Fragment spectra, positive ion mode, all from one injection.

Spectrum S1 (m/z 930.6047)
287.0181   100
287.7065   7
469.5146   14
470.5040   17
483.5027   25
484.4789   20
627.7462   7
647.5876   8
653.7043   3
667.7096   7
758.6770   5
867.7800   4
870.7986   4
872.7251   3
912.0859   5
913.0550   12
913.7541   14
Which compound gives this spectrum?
Likely the lipid PI 40:5 (C49H85O13P, [M+NH4]+). (p = 0.74). RT 50.4 min.

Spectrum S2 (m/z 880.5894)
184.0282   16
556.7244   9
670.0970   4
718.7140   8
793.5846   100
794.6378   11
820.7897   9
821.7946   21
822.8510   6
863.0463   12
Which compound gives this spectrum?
Best ion formula, uncertain: C45H87NO13P+. This scan alone may not settle the call. (p = 0.72). RT 50.6 min.
Peaks: 184.0282 C8H9O3P+•

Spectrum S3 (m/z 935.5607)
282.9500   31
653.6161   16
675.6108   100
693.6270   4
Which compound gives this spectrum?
Ion formula C49H85NaO13P+; adduct and structure open. This scan alone may not settle the call. RT 50.6 min.

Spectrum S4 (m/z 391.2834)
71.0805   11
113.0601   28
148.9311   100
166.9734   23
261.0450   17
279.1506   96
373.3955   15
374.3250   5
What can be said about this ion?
Best ion formula, uncertain: C24H39O4+. Some main peaks are unassigned, so the spectrum may be mixed. RT 50.7 min.

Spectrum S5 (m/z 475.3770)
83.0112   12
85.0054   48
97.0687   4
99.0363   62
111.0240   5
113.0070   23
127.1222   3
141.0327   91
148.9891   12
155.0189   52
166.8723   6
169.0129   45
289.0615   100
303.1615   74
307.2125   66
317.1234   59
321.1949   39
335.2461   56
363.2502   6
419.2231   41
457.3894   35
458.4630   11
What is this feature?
Ion formula C30H51O4+; adduct and structure open. This scan alone may not settle the call. Some main peaks are unassigned, so the spectrum may be mixed. RT 50.7 min.

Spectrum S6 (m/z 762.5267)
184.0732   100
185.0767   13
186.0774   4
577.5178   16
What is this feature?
Ion C40H77NO10P+, likely [M+H]+ of C40H76NO10P; structure open. Likely class: Glycerophospholipids. (p = 0.96). RT 50.7 min.
Peaks: 577.5178 C37H69O4+ (C3H8NO6P lost); 184.0732 C5H15NO4P+

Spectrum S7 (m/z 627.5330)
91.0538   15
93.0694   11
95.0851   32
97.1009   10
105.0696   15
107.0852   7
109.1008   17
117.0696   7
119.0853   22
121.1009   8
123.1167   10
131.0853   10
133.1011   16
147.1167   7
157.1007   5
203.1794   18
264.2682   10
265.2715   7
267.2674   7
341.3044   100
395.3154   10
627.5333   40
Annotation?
Best ion formula, uncertain: C41H71O4+. RT 51.0 min.
Peaks: 627.5333 precursor; 395.3154 C24H43O4+; 341.3044 C21H41O3+; 267.2674 C18H35O+; 203.1794 C15H23+; 157.1007 C12H13+; 147.1167 C11H15+; 133.1011 C10H13+; 131.0853 C10H11+; 123.1167 C9H15+; 121.1009 C9H13+; 119.0853 C9H11+; 117.0696 C9H9+; 109.1008 C8H13+; 107.0852 C8H11+; 105.0696 C8H9+; 97.1009 C7H13+; 95.0851 C7H11+; 93.0694 C7H9+; 91.0538 C7H7+

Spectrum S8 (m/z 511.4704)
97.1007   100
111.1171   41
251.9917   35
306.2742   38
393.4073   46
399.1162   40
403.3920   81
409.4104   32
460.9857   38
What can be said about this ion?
Best ion formula, uncertain: C32H63O4+. RT 51.1 min.

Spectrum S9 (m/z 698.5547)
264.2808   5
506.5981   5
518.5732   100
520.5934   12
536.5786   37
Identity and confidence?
Likely inorganic or metal-containing ion. (p = 0.80). RT 51.2 min.

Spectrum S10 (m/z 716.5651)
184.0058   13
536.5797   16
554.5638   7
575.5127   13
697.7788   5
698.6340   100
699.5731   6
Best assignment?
Best ion formula, uncertain: C40H78NO9+. Another ion of the same compound would help confirm this. Some main peaks are unassigned, so the spectrum may be mixed. RT 51.2 min.

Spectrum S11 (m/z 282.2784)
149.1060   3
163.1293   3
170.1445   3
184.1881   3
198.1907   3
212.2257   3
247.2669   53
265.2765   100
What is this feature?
Best ion formula, uncertain: C18H36NO+. (p = 0.89). RT 51.3 min.

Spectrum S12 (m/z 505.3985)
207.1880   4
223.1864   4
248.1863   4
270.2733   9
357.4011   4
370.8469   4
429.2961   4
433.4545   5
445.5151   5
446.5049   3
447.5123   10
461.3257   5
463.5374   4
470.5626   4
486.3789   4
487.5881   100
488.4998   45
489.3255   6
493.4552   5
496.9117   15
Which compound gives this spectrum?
Ion formula C30H53N2O4+; adduct and structure open. This scan alone may not settle the call. RT 51.3 min.

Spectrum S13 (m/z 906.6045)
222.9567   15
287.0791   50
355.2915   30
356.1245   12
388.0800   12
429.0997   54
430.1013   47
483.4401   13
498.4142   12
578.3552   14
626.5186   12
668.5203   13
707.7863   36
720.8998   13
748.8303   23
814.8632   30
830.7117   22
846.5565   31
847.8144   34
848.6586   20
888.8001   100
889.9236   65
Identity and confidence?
Best ion formula, uncertain: C47H89NO13P+. This scan alone may not settle the call. Some main peaks are unassigned, so the spectrum may be mixed. RT 51.4 min.

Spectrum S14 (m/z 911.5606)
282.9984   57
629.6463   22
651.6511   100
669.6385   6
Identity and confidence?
Ion formula C47H85NaO13P+; adduct and structure open. This scan alone may not settle the call. Some main peaks are unassigned, so the spectrum may be mixed. RT 51.5 min.

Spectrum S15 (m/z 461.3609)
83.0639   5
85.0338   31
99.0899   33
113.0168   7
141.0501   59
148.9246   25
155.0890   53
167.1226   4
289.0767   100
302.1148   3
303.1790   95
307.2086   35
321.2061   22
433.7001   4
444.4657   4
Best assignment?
Ion formula C29H49O4+; adduct and structure open. This scan alone may not settle the call. Some main peaks are unassigned, so the spectrum may be mixed. RT 51.5 min.

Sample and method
Species: Homo sapiens
Acquired on: LTQ Orbitrap Velos
Material: Calu-3 2B4 cells
Treatment: MERS-CoV delta35 mutant infection
Method: lipidomics, positive mode
Time: 12 hours
Project: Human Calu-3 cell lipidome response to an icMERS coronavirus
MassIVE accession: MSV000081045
